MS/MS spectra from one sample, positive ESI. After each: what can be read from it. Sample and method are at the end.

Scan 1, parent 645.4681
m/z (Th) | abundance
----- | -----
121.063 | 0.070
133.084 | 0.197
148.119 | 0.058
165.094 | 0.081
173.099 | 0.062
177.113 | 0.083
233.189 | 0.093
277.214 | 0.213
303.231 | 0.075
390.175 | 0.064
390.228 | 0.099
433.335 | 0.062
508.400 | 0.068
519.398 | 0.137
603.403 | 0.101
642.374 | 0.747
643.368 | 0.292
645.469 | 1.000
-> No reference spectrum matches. Formula: undetermined. Retention 726 s.

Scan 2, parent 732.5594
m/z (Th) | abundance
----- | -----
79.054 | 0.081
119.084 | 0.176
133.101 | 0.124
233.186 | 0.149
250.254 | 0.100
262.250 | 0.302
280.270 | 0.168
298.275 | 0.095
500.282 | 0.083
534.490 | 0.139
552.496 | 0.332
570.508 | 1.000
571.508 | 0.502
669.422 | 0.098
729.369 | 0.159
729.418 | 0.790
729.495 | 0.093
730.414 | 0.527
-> Likely the lipid HexCer 34:1;O4 (C40H77NO10, [M+H]+). Confidence 0.75. Retention 675 s.
Annotated peaks: 79.054 = C6H7+ | 119.084 = C9H11+ | 133.101 = C10H13+ | 250.254 = C17H32N+ | 262.250 = C18H32N+ | 298.275 = C18H36NO2+ | 534.490 = C34H64NO3+ | 552.496 = C34H66NO4+ | 570.508 = C34H68NO5+ | 571.508 = C38H67O3+

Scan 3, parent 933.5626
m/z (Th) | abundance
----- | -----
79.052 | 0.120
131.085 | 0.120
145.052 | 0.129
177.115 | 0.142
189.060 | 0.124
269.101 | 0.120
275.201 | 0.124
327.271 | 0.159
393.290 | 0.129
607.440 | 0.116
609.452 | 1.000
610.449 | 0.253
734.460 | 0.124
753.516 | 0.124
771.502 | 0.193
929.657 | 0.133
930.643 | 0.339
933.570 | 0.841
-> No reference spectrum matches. Formula: undetermined. Mass differences fit C6H10O5 to 771.502, C12H20O10 to 609.452. Fragments with one fitting formula: 131.085 C10H11+. Retention 481 s.

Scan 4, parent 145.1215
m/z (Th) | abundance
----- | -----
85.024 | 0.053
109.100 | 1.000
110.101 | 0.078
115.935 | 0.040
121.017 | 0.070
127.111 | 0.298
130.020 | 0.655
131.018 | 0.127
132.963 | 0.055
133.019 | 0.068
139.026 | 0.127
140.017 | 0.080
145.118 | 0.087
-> Best ion formula, uncertain: C8H17O2+. Confidence 0.79. Retention 140 s.
Annotated peaks: 109.100 = C8H13+ (loss of 2 H2O) | 127.111 = C8H15O+ (loss of H2O)

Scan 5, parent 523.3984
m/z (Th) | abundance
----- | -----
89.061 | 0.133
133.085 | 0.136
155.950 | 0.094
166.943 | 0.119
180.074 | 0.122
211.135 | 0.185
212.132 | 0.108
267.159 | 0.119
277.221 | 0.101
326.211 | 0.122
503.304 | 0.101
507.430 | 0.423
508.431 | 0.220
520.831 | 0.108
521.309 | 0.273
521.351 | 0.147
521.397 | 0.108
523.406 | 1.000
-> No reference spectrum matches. Formula: undetermined. Fragments with one fitting formula: 89.061 C4H9O2+. Retention 639 s.

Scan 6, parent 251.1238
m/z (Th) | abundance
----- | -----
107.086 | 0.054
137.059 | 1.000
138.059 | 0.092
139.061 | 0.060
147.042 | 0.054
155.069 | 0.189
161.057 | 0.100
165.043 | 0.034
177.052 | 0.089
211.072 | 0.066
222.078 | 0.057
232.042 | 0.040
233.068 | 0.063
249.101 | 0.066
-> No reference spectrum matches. Tentative formulas, best first: C9H19N2O6+ 0.15. Fragments with one fitting formula: 107.086 C8H11+. Retention 89 s.

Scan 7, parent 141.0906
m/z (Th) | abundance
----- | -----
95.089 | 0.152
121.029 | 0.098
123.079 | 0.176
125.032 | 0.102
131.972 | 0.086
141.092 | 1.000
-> Likely formula C8H12O2 ([M+H]+, ion C8H13O2+). Retention 151 s.

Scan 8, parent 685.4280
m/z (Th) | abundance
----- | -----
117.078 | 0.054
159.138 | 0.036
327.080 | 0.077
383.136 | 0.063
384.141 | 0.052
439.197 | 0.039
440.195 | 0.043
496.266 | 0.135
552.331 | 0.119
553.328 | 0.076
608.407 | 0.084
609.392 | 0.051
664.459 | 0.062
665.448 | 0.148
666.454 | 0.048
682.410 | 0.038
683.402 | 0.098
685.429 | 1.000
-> Best ion formula, uncertain: C42H63NaO4P+. Another ion of the same compound would help confirm this. Retention 875 s.

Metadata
Source: Citrus sinensis
Acquired on: maXis 4G
Material: leaf
Extract: ethanol (100%)
Project: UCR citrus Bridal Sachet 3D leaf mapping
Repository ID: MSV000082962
